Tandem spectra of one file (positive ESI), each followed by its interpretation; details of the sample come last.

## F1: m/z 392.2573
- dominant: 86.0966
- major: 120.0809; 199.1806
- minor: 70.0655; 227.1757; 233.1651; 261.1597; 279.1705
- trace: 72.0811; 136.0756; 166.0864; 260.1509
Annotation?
Low-mass fragments fit 120.0809 C8H10N+, 86.0966 C5H12N+, 70.0655 C4H8N+. Commonly read as 120.0809 (phenylalanine immonium), 86.0966 (leucine or isoleucine immonium), though other structures fit. Retention 363 s.

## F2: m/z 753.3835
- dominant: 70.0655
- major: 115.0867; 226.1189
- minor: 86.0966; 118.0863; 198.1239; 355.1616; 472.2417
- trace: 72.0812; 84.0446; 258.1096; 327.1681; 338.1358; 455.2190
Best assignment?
Low-mass fragments fit 118.0863 C5H12NO2+, 115.0867 C5H11N2O+, 86.0966 C5H12N+, 70.0655 C4H8N+. Commonly read as 70.0655 (proline immonium), though other structures fit. Retention 371 s.

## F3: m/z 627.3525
- dominant: 70.0655 [C4H8N+]; 229.1549 [C11H21N2O3+]
- major: 155.0817 [C7H11N2O2+]; 383.2294 [C18H31N4O5+]
- minor: 86.0966 [C5H12N+]; 120.0809 [C8H10N+]; 127.0867 [C6H11N2O+]; 183.1493 [C10H19N2O+]; 217.1339 [C13H17N2O+]; 245.1292 [C14H17N2O2+]; 286.1764 [C13H24N3O4+]; 337.2230
- trace: 252.1346 [C12H18N3O3+]; 270.1458
Identity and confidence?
Likely Isoleucine, L-prolyl-phenylalanyl-prolylglycyl-prolyl-, CCC(C)C(NC(=O)C1CCCN1C(=O)CNC(=O)C1CCCN1C(=O)C(Cc1ccccc1)NC(=O)C1CCCN1)C(=O)O or a close isomer (C32H46N6O7, [M+H]+). Retention 361 s.
Structure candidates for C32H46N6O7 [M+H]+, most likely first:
Isoleucine, L-prolyl-phenylalanyl-prolylglycyl-prolyl-, CCC(C)C(NC(=O)C1CCCN1C(=O)CNC(=O)C1CCCN1C(=O)C(Cc1ccccc1)NC(=O)C1CCCN1)C(=O)O 0.74
other 0.26

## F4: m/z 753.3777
- dominant: 70.0656 [C4H8N+]; 226.1189 [C10H16N3O3+]
- major: 115.0868 [C5H11N2O+]
- minor: 86.0966 [C5H12N+]; 198.1239 [C9H16N3O2+]; 355.1617 [C15H23N4O6+]; 472.2415 [C20H34N5O8+]
- trace: 72.0811; 84.0447; 118.0865 [C5H12NO2+]; 258.1087; 338.1348; 357.1776; 455.2133
Which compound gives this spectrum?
Likely formula C33H52N8O12 ([M+H]+, ion C33H53N8O12+). Class: Polypeptides. Retention 369 s.
Structure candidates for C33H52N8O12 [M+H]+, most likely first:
CC(C)CC(NC(=O)CNC(=O)C1CCC(=O)N1)C(=O)N1CCCC1C(=O)NC(CCC(N)=O)C(=O)NC(CCC(=O)O)C(=O)NC(C(=O)O)C(C)C (in silico) 0.06
CCC(C)C(NC(=O)CNC(=O)C1CCC(=O)N1)C(=O)N1CCCC1C(=O)NC(CCC(N)=O)C(=O)NC(CCC(=O)O)C(=O)NC(C(=O)O)C(C)C (in silico) 0.04
other 0.90

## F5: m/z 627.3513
- dominant: 70.0655 [C4H8N+]; 229.1550 [C11H21N2O3+]
- major: 155.0817 [C7H11N2O2+]; 383.2295 [C18H31N4O5+]
- minor: 86.0965 [C5H12N+]; 120.0809 [C8H10N+]; 127.0867 [C6H11N2O+]; 183.1496 [C10H19N2O+]; 185.0922 [C8H13N2O3+]; 217.1339 [C13H17N2O+]; 245.1292 [C14H17N2O2+]; 286.1764 [C13H24N3O4+]; 302.1724 [C13H24N3O5+]
- trace: 72.0810 [C4H10N+]
What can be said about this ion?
Likely Isoleucine, L-prolyl-phenylalanyl-prolylglycyl-prolyl-, CCC(C)C(NC(=O)C1CCCN1C(=O)CNC(=O)C1CCCN1C(=O)C(Cc1ccccc1)NC(=O)C1CCCN1)C(=O)O or a close isomer (C32H46N6O7, [M+H]+). Retention 367 s.
Structure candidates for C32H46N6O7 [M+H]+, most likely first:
Isoleucine, L-prolyl-phenylalanyl-prolylglycyl-prolyl-, CCC(C)C(NC(=O)C1CCCN1C(=O)CNC(=O)C1CCCN1C(=O)C(Cc1ccccc1)NC(=O)C1CCCN1)C(=O)O 0.74
other 0.26

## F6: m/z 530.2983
- dominant: 70.0655 [C4H8N+]
- major: 120.0809 [C8H10N+]; 127.0867 [C6H11N2O+]; 155.0816 [C7H11N2O2+]; 229.1549 [C11H21N2O3+]
- minor: 86.0966 [C5H12N+]; 183.1493 [C10H19N2O+]; 217.1339 [C13H17N2O+]; 245.1288 [C14H17N2O2+]; 286.1764 [C13H24N3O4+]; 383.2298 [C18H31N4O5+]; 530.2977 [C27H40N5O6+ precursor]
- trace: 302.1483
Annotation?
[M+H]+ of C27H39N5O6; a weak lead is CCC(C)C(NC(=O)C1CCCN1C(=O)CNC(=O)C1CCCN1C(=O)C(N)Cc1ccccc1)C(=O)O or something close to it. Class: Polypeptides. Retention 356 s.
Structure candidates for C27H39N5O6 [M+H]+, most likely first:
CCC(C)C(NC(=O)C1CCCN1C(=O)CNC(=O)C1CCCN1C(=O)C(N)Cc1ccccc1)C(=O)O 0.40
CC(C)CC(NC(=O)C1CCCN1C(=O)CNC(=O)C1CCCN1C(=O)C(N)Cc1ccccc1)C(=O)O (in silico) 0.04
other 0.56

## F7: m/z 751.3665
- dominant: 70.0655 [C4H8N+]
- major: 136.0759 [C8H10NO+]; 169.1338 [C9H17N2O+]
- minor: 72.0811 [C4H10N+]; 120.0809 [C8H10N+]; 166.0866 [C9H12NO2+]; 181.0972 [C9H13N2O2+]; 197.1288 [C10H17N2O2+]; 209.0927 [C10H13N2O3+]; 233.1288 [C13H17N2O2+]; 261.1234 [C14H17N2O3+]; 263.1394 [C14H19N2O3+]; 326.1722 [C15H24N3O5+]
- trace: 489.2362
Best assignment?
[M+H]+ of C38H50N6O10; a weak lead is CC(C)C(NC(=O)C1CCCN1C(=O)C(N)Cc1ccc(O)cc1)C(=O)NC(CCC(=O)O)C(=O)N1CCCC1C(=O)NC(Cc1ccccc1)C(=O)O or something close to it. Class: Carboxylic acids and derivatives. Retention 362 s.
Structure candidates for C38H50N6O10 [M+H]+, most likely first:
CC(C)C(NC(=O)C1CCCN1C(=O)C(N)Cc1ccc(O)cc1)C(=O)NC(CCC(=O)O)C(=O)N1CCCC1C(=O)NC(Cc1ccccc1)C(=O)O 0.63
other 0.37

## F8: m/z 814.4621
- dominant: 70.0655 [C4H8N+]; 255.2111 [C19H27+]
- major: 85.0285 [C4H5O2+]; 121.0651 [C8H9O+]; 147.1173 [C11H15+]; 161.1324 [C12H17+]
- minor: 86.0966 [C5H12N+]; 97.0286 [C5H5O2+]; 120.0808 [C8H10N+]; 127.0389 [C6H7O3+]; 145.1017 [C11H13+]; 147.0807 [C10H11O+]; 161.0969 [C11H13O+]; 574.3755 [C33H52NO7+]
Which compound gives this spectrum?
Likely formula C41H67NO15 ([M+H]+, ion C41H68NO15+). Class: Steroids and steroid derivatives. Retention 381 s.

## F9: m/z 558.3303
- dominant: 70.0655 [C4H8N+]; 263.1393 [C14H19N2O3+]; 360.1922 [C19H26N3O4+]
- minor: 72.0811 [C4H10N+]; 98.0601 [C5H8NO+]; 126.0551 [C6H8NO2+]; 171.1493 [C9H19N2O+]
- trace: 86.0966; 120.0810; 166.0863; 167.1179; 169.1337; 195.1128 [C10H15N2O2+]; 199.1445 [C10H19N2O2+]
What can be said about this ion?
Likely CC(C)C(N)C(=O)NC(C(=O)N1CCCC1C(=O)N1CCCC1C(=O)NC(Cc1ccccc1)C(=O)O)C(C)C or a close isomer (C29H43N5O6, [M+H]+). Class: Polypeptides. Retention 358 s.
Structure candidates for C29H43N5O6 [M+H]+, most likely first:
CC(C)C(N)C(=O)NC(C(=O)N1CCCC1C(=O)N1CCCC1C(=O)NC(Cc1ccccc1)C(=O)O)C(C)C 0.77
other 0.23

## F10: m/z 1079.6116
- dominant: 70.0655 [C4H8N+]; 86.0966 [C5H12N+]; 200.1395 [C9H18N3O2+]
- major: 183.1491 [C10H19N2O+]; 215.1395 [C10H19N2O3+]
- minor: 98.0602 [C5H8NO+]; 126.0553 [C6H8NO2+]; 211.1445 [C11H19N2O2+]; 226.1196 [C10H16N3O3+]; 228.1349 [C10H18N3O3+]; 308.1976 [C16H26N3O3+]; 325.1891 [C16H21N8+]; 340.1615; 427.2562
Best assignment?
[M+H]+ of C49H82N12O15; a weak lead is CCC(C)C(NC(=O)C(N)CC(N)=O)C(=O)N1CCCC1C(=O)N1CCCC1C(=O)NC(CC(C)C)C(=O)NC(C(=O)NC(CCC(N)=O)C(=O)NC(C(=O)N1CCCC1C(=O)NC(C(=O)O)C(C)C)C(C)O)C(C)O or something close to it. Retention 361 s.
Structure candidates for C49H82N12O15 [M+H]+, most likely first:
CCC(C)C(NC(=O)C(N)CC(N)=O)C(=O)N1CCCC1C(=O)N1CCCC1C(=O)NC(CC(C)C)C(=O)NC(C(=O)NC(CCC(N)=O)C(=O)NC(C(=O)N1CCCC1C(=O)NC(C(=O)O)C(C)C)C(C)O)C(C)O 0.25
other 0.75

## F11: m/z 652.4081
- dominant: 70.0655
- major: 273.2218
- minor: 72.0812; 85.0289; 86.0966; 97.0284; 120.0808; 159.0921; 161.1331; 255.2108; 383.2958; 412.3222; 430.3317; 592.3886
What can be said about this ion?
Mass differences fit C2H4O2 to 592.3886. Low-mass fragments fit 161.1331 C12H17+, 159.0921 C10H11N2+, 120.0808 C8H10N+, 97.0284 C5H5O2+, 86.0966 C5H12N+, 85.0289 C4H5O2+, 72.0812 C4H10N+, 70.0655 C4H8N+. Commonly read as 159.0921 (tryptophan immonium), 120.0808 (phenylalanine immonium), 86.0966 (leucine or isoleucine immonium), though other structures fit. Retention 381 s.

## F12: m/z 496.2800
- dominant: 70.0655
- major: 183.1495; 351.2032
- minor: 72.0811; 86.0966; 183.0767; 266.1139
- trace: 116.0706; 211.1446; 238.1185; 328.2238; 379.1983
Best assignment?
Low-mass fragments fit 86.0966 C5H12N+, 72.0811 C4H10N+, 70.0655 C4H8N+. Commonly read as 70.0655 (proline immonium), though other structures fit. Retention 371 s.

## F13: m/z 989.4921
- dominant: 70.0656 [C4H8N+]; 229.1549 [C11H21N2O3+]
- major: 207.1130 [C11H15N2O2+]; 212.1030 [C9H14N3O3+]
- minor: 86.0966 [C5H12N+]; 97.0285 [C5H5O2+]; 120.0809 [C8H10N+]; 167.0821 [C8H11N2O2+]; 184.1086 [C8H14N3O2+]; 195.0772 [C9H11N2O3+]; 235.1080 [C12H15N2O3+]; 303.0488; 419.1583; 440.2511
What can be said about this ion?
Tentative composition C45H69N10O15+. Retention 382 s.

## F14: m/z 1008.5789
- dominant: 70.0655 [C4H8N+]
- major: 101.0710 [C4H9N2O+]; 115.0864 [C5H11N2O+]; 226.1191 [C10H16N3O3+]
- minor: 84.0448 [C4H6NO+]; 86.0966 [C5H12N+]; 97.0285 [C5H5O2+]; 169.1337 [C9H17N2O+]; 197.1284 [C10H17N2O2+]; 198.1236 [C9H16N3O2+]; 214.1555 [C10H20N3O2+]; 230.1140 [C9H16N3O4+]; 303.0507; 339.2047 [C17H23N8+]
What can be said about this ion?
Likely formula C46H77N11O14 ([M+H]+, ion C46H78N11O14+). Retention 363 s.
Structure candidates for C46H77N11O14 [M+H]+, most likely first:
CCC(C)C(NC(=O)C(CCC(=O)O)NC(=O)C(CC(C)C)NC(=O)C(CCC(N)=O)NC(=O)C1CCCN1C(=O)C(N)C(C)C)C(=O)NC(C(=O)N1CCCC1C(=O)NC(CC(N)=O)C(=O)O)C(C)C 0.27
other 0.73

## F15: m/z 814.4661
- dominant: 70.0656 [C4H8N+]
- major: 155.0819 [C7H11N2O2+]
- minor: 72.0812 [C4H10N+]; 85.0287 [C4H5O2+]; 86.0967 [C5H12N+]; 121.0647 [C8H9O+]; 147.1171 [C11H15+]; 161.1329 [C12H17+]; 172.1088 [C7H14N3O2+]; 173.1326 [C13H17+]; 215.1387 [C10H19N2O3+]; 226.1191 [C10H16N3O3+]; 255.2095; 320.1610 [C16H22N3O4+]
Annotation?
Tentative composition C48H60N7O5+. Retention 386 s.

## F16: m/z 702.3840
- dominant: 70.0655 [C4H8N+]; 171.0766 [C7H11N2O3+]
- major: 72.0812 [C4H10N+]; 86.0603 [C4H8NO+]; 86.0966 [C5H12N+]; 127.0868 [C6H11N2O+]; 155.0818 [C7H11N2O2+]; 242.1505 [C11H20N3O3+]; 263.1396 [C14H19N2O3+]; 270.1451 [C12H20N3O4+]
- minor: 143.0815 [C6H11N2O2+]; 320.1614; 327.1657; 355.2339
What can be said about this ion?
Tentative composition C34H52N7O9+. Retention 363 s.

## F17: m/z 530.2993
- dominant: 70.0655 [C4H8N+]
- major: 127.0867 [C6H11N2O+]; 155.0817 [C7H11N2O2+]; 229.1550 [C11H21N2O3+]
- minor: 86.0966 [C5H12N+]; 120.0809 [C8H10N+]; 217.1338 [C13H17N2O+]; 245.1290 [C14H17N2O2+]; 286.1768 [C13H24N3O4+]; 383.2297 [C18H31N4O5+]; 530.2975 [C27H40N5O6+ precursor]
- trace: 98.0601; 183.1497; 302.1494
Identity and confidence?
[M+H]+ of C27H39N5O6; a weak lead is CCC(C)C(NC(=O)C1CCCN1C(=O)CNC(=O)C1CCCN1C(=O)C(N)Cc1ccccc1)C(=O)O or something close to it. Class: Polypeptides. Retention 362 s.
Structure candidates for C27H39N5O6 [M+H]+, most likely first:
CCC(C)C(NC(=O)C1CCCN1C(=O)CNC(=O)C1CCCN1C(=O)C(N)Cc1ccccc1)C(=O)O 0.40
CC(C)CC(NC(=O)C1CCCN1C(=O)CNC(=O)C1CCCN1C(=O)C(N)Cc1ccccc1)C(=O)O (in silico) 0.04
other 0.56

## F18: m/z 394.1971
- dominant: 201.1236 [C9H17N2O3+]
- major: 86.0966 [C5H12N+]
- minor: 70.0655 [C4H8N+]; 72.0811 [C4H10N+]; 116.0706 [C5H10NO2+]; 120.0810 [C8H10N+]; 141.1024 [C7H13N2O+]; 143.1180 [C7H15N2O+]; 166.0864 [C9H12NO2+]; 183.1131 [C9H15N2O2+]; 229.1186 [C10H17N2O4+]
- trace: 102.0917; 138.0915; 156.1021 [C8H14NO2+]
Best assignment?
[M+H]+ of C19H27N3O6; a weak lead is Asp-Ile-Phe, CCC(C)C(NC(=O)C(N)CC(=O)O)C(=O)NC(Cc1ccccc1)C(=O)O or something close to it. Class: Polypeptides. Retention 357 s.
Structure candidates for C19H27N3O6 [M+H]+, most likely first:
Asp-Ile-Phe, CCC(C)C(NC(=O)C(N)CC(=O)O)C(=O)NC(Cc1ccccc1)C(=O)O 0.51
Asp-Leu-Phe, CC(C)CC(NC(=O)C(N)CC(=O)O)C(=O)NC(Cc1ccccc1)C(=O)O 0.07
other 0.42

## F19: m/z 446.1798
- dominant: 147.0443 [C9H7O2+]; 284.1287 [C17H18NO3+]
- minor: 85.0287 [C4H5O2+]; 121.0650 [C8H9O+]
- trace: 70.0655; 120.0810
Best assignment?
[M+H]+ of C23H27NO8; a weak lead is O=C(C=Cc1ccc(OC2OC(CO)C(O)C(O)C2O)cc1)NCCc1ccc(O)cc1 or something close to it. Class: Organooxygen compounds. Retention 385 s.
Structure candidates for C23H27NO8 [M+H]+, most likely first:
O=C(C=Cc1ccc(O)cc1)NCCc1ccc(OC2OC(CO)C(O)C(O)C2O)cc1 0.30
O=C(C=Cc1ccc(OC2OC(CO)C(O)C(O)C2O)cc1)NCCc1ccc(O)cc1 0.30
other 0.40

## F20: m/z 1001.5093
- dominant: 70.0655 [C4H8N+]
- major: 120.0808 [C8H10N+]; 155.0816 [C7H11N2O2+]; 183.1498 [C10H19N2O+]; 230.1135 [C9H16N3O4+]
- minor: 86.0968 [C5H12N+]; 127.0868 [C6H11N2O+]; 136.0760 [C8H10NO+]; 217.1348 [C13H17N2O+]; 233.1293 [C13H17N2O2+]; 252.1351 [C12H18N3O3+]; 261.1253; 337.2249; 365.2177
Annotation?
[M+H]+ of C50H68N10O12; a weak lead is CCC(C)C(NC(=O)C1CCCN1C(=O)CNC(=O)C1CCCN1C(=O)C(Cc1ccccc1)NC(=O)C1CCCN1C(=O)C(N)Cc1ccc(O)cc1)C(=O)N1CCCC1C(=O)NC(CC(N)=O)C(=O)O or something close to it. Retention 385 s.
Structure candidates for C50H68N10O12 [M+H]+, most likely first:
CCC(C)C(NC(=O)C1CCCN1C(=O)CNC(=O)C1CCCN1C(=O)C(Cc1ccccc1)NC(=O)C1CCCN1C(=O)C(N)Cc1ccc(O)cc1)C(=O)N1CCCC1C(=O)NC(CC(N)=O)C(=O)O 0.41
other 0.59

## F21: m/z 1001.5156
- dominant: 70.0656 [C4H8N+]
- major: 136.0759 [C8H10NO+]; 155.0817 [C7H11N2O2+]; 183.1492 [C10H19N2O+]; 230.1138 [C9H16N3O4+]
- minor: 86.0967 [C5H12N+]; 120.0808 [C8H10N+]; 127.0869 [C6H11N2O+]; 217.1340 [C13H17N2O+]; 233.1281 [C13H17N2O2+]; 240.1715 [C12H22N3O2+]; 252.1356; 261.1244 [C14H17N2O3+]; 337.2254
Best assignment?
[M+H]+ of C50H68N10O12; a weak lead is CCC(C)C(NC(=O)C1CCCN1C(=O)CNC(=O)C1CCCN1C(=O)C(Cc1ccccc1)NC(=O)C1CCCN1C(=O)C(N)Cc1ccc(O)cc1)C(=O)N1CCCC1C(=O)NC(CC(N)=O)C(=O)O or something close to it. Retention 384 s.
Structure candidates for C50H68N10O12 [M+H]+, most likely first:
CCC(C)C(NC(=O)C1CCCN1C(=O)CNC(=O)C1CCCN1C(=O)C(Cc1ccccc1)NC(=O)C1CCCN1C(=O)C(N)Cc1ccc(O)cc1)C(=O)N1CCCC1C(=O)NC(CC(N)=O)C(=O)O 0.41
other 0.59

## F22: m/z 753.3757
- dominant: 70.0656 [C4H8N+]
- major: 115.0868 [C5H11N2O+]; 226.1190 [C10H16N3O3+]
- minor: 72.0812 [C4H10N+]; 84.0445 [C4H6NO+]; 86.0968 [C5H12N+]; 215.1390 [C10H19N2O3+]; 355.1628
- trace: 183.1492 [C10H19N2O+]; 198.1234 [C9H16N3O2+]; 229.1532; 230.1127; 433.2205; 472.2424
What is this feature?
Likely formula C33H52N8O12 ([M+H]+, ion C33H53N8O12+). Retention 372 s.
Structure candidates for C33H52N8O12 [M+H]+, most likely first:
CC(C)CC(NC(=O)CNC(=O)C1CCC(=O)N1)C(=O)N1CCCC1C(=O)NC(CCC(N)=O)C(=O)NC(CCC(=O)O)C(=O)NC(C(=O)O)C(C)C (in silico) 0.06
CCC(C)C(NC(=O)CNC(=O)C1CCC(=O)N1)C(=O)N1CCCC1C(=O)NC(CCC(N)=O)C(=O)NC(CCC(=O)O)C(=O)NC(C(=O)O)C(C)C (in silico) 0.04
other 0.90

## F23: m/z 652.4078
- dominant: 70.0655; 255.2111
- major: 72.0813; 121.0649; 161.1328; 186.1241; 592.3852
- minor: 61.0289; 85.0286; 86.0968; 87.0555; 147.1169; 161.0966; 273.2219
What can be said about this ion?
Ranked ion formulas (unconfirmed): C36H54N5O6+ (100% of fragment height). Mass differences fit C2H4O2 to 592.3852. Low-mass fragments fit 161.1328 C12H17+, 147.1169 C11H15+, 121.0649 C8H9O+, 87.0555 C3H7N2O+, 86.0968 C5H12N+, 85.0286 C4H5O2+, 72.0813 C4H10N+, 70.0655 C4H8N+, 61.0289 C2H5O2+. Commonly read as 86.0968 (leucine or isoleucine immonium), 70.0655 (proline immonium), though other structures fit. Retention 392 s.

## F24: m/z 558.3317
- dominant: 70.0655 [C4H8N+]; 360.1925 [C19H26N3O4+]
- major: 263.1391 [C14H19N2O3+]
- minor: 72.0811 [C4H10N+]; 86.0966 [C5H12N+]; 98.0600 [C5H8NO+]; 116.0706 [C5H10NO2+]; 120.0810 [C8H10N+]; 126.0549 [C6H8NO2+]; 171.1494 [C9H19N2O+]; 283.1121 [C21H15O+]
- trace: 84.0449 [C4H6NO+]; 136.0758 [C8H10NO+]; 169.1339 [C9H17N2O+]
Identity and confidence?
Likely CC(C)C(N)C(=O)NC(C(=O)N1CCCC1C(=O)N1CCCC1C(=O)NC(Cc1ccccc1)C(=O)O)C(C)C or a close isomer (C29H43N5O6, [M+H]+). Class: Polypeptides. Retention 364 s.
Structure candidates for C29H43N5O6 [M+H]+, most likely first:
CC(C)C(N)C(=O)NC(C(=O)N1CCCC1C(=O)N1CCCC1C(=O)NC(Cc1ccccc1)C(=O)O)C(C)C 0.75
other 0.25

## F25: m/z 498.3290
- dominant: 229.1550 [C11H21N2O3+]
- major: 70.0655 [C4H8N+]; 72.0811 [C4H10N+]
- minor: 86.0966 [C5H12N+]; 143.1181 [C7H15N2O+]; 171.1129 [C8H15N2O2+]
- trace: 183.1495; 225.1591; 270.1819
What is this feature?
[M+H]+ of C24H43N5O6; a weak lead is CCC(C)C(N)C(=O)NC(C(=O)N1CCCC1C(=O)NC(C(=O)NC(C)C(=O)O)C(C)C)C(C)C or something close to it. Retention 357 s.

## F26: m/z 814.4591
- dominant: 135.0806 [C9H11O+]; 255.2110 [C19H27+]
- major: 70.0655 [C4H8N+]; 85.0286 [C4H5O2+]; 147.0804 [C10H11O+]; 161.1326 [C12H17+]
- minor: 61.0289 [C2H5O2+]; 97.0286 [C5H5O2+]; 121.0650 [C8H9O+]; 123.0805 [C8H11O+]; 147.1172 [C11H15+]; 149.0962 [C10H13O+]; 161.0961 [C11H13O+]; 574.3711 [C30H54O10+•]
Best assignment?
Likely formula C41H67NO15 ([M+H]+, ion C41H68NO15+). Retention 370 s.

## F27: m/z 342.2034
- dominant: 86.0966 [C5H12N+]; 132.1021 [C6H14NO2+]
- major: 72.0811 [C4H10N+]; 183.1130 [C9H15N2O2+]
- minor: 70.0655 [C4H8N+]; 84.0446 [C4H6NO+]; 116.0710 [C5H10NO2+]; 118.0866 [C5H12NO2+]
- trace: 69.0703; 136.0758; 138.0917; 155.1181; 197.1282; 211.1076 [C10H15N2O3+]
Which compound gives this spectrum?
Likely formula C16H27N3O5 ([M+H]+, ion C16H28N3O5+). Class: Carboxylic acids and derivatives. Retention 360 s.
Structure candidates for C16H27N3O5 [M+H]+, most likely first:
CC(C)CC(NC(=O)C(NC(=O)C1CCC(=O)N1)C(C)C)C(=O)O (in silico) 0.09
CCC(C)C(NC(=O)C(NC(=O)C1CCC(=O)N1)C(C)C)C(=O)O (in silico) 0.04
other 0.87

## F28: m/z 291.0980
- dominant: 130.0653 [C9H8N+]; 159.0919 [C10H11N2+]; 227.0818 [C13H11N2O2+ (loss of CH2O2 + H2O)]; 245.0924 [C13H13N2O3+ (loss of CH2O2)]
- major: 185.0712 [C11H9N2O+]; 188.0708 [C11H10NO2+]
- minor: 132.0809 [C9H10N+]; 146.0601 [C9H8NO+]; 170.0602 [C11H8NO+]; 184.0759 [C12H10NO+]; 187.0869 [C11H11N2O+]; 200.0707 [C12H10NO2+ (loss of C2H5NO3)]; 201.1024 [C12H13N2O+ (loss of C2H2O4)]; 273.0874 [C14H13N2O4+ (loss of H2O)]
What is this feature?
[M+H]+ of C14H14N2O5; best candidate, uncertain: Malonyltryptophan, O=C(O)CC(=O)NC(Cc1c[nH]c2ccccc12)C(=O)O. Class: Carboxylic acids and derivatives. Retention 392 s.
Structure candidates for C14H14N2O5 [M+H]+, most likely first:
Malonyltryptophan, O=C(O)CC(=O)NC(Cc1c[nH]c2ccccc12)C(=O)O 0.68
other 0.32

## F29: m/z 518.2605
- dominant: 70.0655 [C4H8N+]; 86.0966 [C5H12N+]; 306.1065 [C12H17N3NaO5+]; 419.1911 [C18H28N4NaO6+ (loss of C5H9NO)]; 518.2598 [C23H37N5NaO7+ precursor]
- major: 162.0224; 179.0489 [C13H7O+]
- minor: 72.0812 [C4H10N+]; 84.0811 [C5H10N+]; 116.0705 [C5H10NO2+]; 120.0812 [C8H10N+]; 129.1025 [C6H13N2O+]; 147.1167 [C11H15+]; 373.1852 [C17H26N4NaO4+]
Identity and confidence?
Tentative composition C23H37N5NaO7+. A better scan would help confirm this. Retention 366 s.
Structure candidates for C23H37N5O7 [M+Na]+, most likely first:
CCC(C)C(NC(=O)C1CCCN1C(=O)CNC(=O)C1CCC(=O)N1)C(=O)NC(C(=O)O)C(C)C (in silico) 0.08
CC(C)CC(NC(=O)C1CCCN1C(=O)CNC(=O)C1CCC(=O)N1)C(=O)NC(C(=O)O)C(C)C (in silico) 0.04
other 0.88

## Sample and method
Organism or sample type: Bacteroides thetaiotaomicron
Mass spectrometer: Q Exactive
Treatment: Tomato extract
Strain: VPI-5482
Extract: C18 SPE, methanol-water (1:1)
Method: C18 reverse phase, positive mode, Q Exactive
Medium: PSB
Time: 0 h
Project: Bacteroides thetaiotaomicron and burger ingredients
